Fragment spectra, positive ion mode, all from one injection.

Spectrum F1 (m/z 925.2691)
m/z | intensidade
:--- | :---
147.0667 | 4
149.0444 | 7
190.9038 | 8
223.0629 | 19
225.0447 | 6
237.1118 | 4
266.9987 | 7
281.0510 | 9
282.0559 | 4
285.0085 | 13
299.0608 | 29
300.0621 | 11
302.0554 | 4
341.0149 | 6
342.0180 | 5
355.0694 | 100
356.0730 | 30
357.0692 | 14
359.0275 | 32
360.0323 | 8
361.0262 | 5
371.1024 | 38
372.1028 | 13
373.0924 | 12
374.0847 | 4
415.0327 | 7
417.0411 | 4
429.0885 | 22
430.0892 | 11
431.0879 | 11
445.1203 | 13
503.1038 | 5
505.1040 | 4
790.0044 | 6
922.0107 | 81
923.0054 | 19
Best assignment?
Likely siloxane background ion. RT 11.1 min.

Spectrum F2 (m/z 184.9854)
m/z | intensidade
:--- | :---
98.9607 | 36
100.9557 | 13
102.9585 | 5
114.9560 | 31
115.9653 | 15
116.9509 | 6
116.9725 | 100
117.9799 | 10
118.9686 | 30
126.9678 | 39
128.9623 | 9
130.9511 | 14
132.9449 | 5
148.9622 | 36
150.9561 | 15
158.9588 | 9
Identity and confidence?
Likely inorganic or metal-containing ion. RT 11.3 min.

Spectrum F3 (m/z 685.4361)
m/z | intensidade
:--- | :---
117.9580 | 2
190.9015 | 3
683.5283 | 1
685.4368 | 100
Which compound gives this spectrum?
Ion formula probably C42H63NaO4P+. This scan alone may not settle the call. RT 11.5 min.

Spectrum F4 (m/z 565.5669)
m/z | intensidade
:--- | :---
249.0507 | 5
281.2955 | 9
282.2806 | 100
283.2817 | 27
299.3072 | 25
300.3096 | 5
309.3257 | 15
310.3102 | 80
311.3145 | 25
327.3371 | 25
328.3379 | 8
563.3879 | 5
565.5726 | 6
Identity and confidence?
[M+H]+ of C36H72N2O2; probably N-[2-(hexadecanoylamino)ethyl]octadecanamide, CCCCCCCCCCCCCCCCCC(=O)NCCNC(=O)CCCCCCCCCCCCCCC or a near isomer. Class: Fatty Acyls. RT 11.5 min.
Peak formulas, by exact mass: m/z 281.2955 C18H37N2+; m/z 282.2806 C18H36NO+; m/z 299.3072 C18H39N2O+; m/z 309.3257 C20H41N2+; m/z 310.3102 C20H40NO+; m/z 327.3371 C20H43N2O+; m/z 565.5726 C36H73N2O2+ (precursor)
Candidates for C36H72N2O2 [M+H]+, with the chance of each: 73% N-[2-(hexadecanoylamino)ethyl]octadecanamide, CCCCCCCCCCCCCCCCCC(=O)NCCNC(=O)CCCCCCCCCCCCCCC; 27% not listed

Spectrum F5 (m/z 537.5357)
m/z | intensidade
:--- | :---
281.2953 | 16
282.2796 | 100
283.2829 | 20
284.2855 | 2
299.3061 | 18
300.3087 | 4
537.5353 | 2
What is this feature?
[M+H]+ of C34H68N2O2; a weak lead is N-[2-(hexadecanoylamino)ethyl]hexadecanamide, CCCCCCCCCCCCCCCC(=O)NCCNC(=O)CCCCCCCCCCCCCCC or something close to it. Class: Fatty Acyls. RT 11.8 min.
Peak formulas, by exact mass: m/z 281.2953 C18H37N2+; m/z 282.2796 C18H36NO+; m/z 299.3061 C18H39N2O+; m/z 537.5353 C34H69N2O2+ (precursor)
Candidates for C34H68N2O2 [M+H]+, with the chance of each: 68% N-[2-(hexadecanoylamino)ethyl]hexadecanamide, CCCCCCCCCCCCCCCC(=O)NCCNC(=O)CCCCCCCCCCCCCCC; 32% not listed

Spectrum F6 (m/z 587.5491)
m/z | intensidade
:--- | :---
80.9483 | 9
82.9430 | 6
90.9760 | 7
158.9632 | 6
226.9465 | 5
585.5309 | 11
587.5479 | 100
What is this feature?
Likely inorganic or metal-containing ion. RT 12.0 min.

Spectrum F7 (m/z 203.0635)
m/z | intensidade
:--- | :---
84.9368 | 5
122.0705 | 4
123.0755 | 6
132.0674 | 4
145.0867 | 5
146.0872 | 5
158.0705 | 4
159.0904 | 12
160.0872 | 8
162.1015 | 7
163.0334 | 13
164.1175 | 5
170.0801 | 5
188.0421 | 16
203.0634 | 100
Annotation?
The ion is C11H11N2S+. This scan alone may not settle the call. RT 12.2 min.

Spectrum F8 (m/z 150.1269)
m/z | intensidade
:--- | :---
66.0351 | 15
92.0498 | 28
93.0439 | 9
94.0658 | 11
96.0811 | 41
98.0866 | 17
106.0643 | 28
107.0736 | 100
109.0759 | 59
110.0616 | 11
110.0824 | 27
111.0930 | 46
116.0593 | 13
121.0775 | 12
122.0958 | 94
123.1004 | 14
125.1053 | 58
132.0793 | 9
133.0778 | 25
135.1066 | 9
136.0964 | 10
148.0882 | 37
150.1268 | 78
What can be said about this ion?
The ion is C10H16N+. RT 12.2 min.

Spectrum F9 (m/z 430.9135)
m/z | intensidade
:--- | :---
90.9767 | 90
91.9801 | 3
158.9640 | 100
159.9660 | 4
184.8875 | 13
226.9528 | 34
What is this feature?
Probably not a sample metabolite as such: salt cluster ion, C6H6O12Na7+. RT 12.2 min.

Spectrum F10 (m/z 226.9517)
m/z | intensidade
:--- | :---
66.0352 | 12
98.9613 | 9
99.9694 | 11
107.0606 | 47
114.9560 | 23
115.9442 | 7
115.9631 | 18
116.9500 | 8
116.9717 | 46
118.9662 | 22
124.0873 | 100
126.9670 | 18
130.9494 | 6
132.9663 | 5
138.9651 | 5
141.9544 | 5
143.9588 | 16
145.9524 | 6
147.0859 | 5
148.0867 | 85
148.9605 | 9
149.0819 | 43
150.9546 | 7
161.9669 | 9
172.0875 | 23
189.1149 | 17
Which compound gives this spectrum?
Likely inorganic or metal-containing ion. This scan alone may not settle the call. RT 12.2 min.

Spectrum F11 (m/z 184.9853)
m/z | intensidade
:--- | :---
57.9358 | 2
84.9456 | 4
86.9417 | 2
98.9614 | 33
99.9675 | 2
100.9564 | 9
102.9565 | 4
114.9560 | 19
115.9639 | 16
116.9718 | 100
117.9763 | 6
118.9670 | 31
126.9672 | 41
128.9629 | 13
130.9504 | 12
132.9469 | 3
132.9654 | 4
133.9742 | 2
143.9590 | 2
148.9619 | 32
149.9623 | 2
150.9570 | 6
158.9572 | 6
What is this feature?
Likely inorganic or metal-containing ion. RT 12.3 min.

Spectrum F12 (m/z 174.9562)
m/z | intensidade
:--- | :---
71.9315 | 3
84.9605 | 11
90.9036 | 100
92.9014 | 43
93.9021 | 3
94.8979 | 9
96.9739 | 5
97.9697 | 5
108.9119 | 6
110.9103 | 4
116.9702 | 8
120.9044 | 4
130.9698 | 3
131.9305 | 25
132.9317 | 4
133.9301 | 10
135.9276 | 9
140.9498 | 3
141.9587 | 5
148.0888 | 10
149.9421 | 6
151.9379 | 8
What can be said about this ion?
Likely inorganic or metal-containing ion. RT 12.3 min.

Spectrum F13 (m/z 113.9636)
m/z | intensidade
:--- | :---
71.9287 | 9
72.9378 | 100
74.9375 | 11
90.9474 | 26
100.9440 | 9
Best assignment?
Likely inorganic or metal-containing ion. RT 12.3 min.

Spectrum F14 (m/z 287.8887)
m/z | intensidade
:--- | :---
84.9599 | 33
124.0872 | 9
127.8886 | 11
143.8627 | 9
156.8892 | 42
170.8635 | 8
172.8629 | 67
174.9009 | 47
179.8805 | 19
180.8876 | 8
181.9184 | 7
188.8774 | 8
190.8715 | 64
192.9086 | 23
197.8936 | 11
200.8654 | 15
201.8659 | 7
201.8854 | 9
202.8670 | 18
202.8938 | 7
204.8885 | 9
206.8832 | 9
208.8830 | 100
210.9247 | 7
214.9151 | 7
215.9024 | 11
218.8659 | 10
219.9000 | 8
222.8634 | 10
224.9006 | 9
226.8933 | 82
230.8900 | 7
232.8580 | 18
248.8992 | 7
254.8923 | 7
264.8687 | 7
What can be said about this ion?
Likely inorganic or metal-containing ion. RT 12.4 min.

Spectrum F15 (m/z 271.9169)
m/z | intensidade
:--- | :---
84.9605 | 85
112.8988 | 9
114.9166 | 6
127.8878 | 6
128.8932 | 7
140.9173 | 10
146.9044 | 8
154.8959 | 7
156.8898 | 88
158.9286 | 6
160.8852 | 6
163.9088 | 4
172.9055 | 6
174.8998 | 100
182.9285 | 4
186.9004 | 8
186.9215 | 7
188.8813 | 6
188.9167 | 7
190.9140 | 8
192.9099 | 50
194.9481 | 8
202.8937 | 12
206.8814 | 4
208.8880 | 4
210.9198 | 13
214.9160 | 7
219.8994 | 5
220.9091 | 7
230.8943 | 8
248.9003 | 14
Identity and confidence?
Likely inorganic or metal-containing ion. RT 12.4 min.

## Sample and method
Source given for the study: Acinonyx jubatus
MS platform: maXis
Preparation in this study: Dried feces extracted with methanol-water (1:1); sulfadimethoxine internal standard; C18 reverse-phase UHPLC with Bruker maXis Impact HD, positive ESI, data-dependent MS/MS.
Method: C18 positive ESI maXis
Dataset: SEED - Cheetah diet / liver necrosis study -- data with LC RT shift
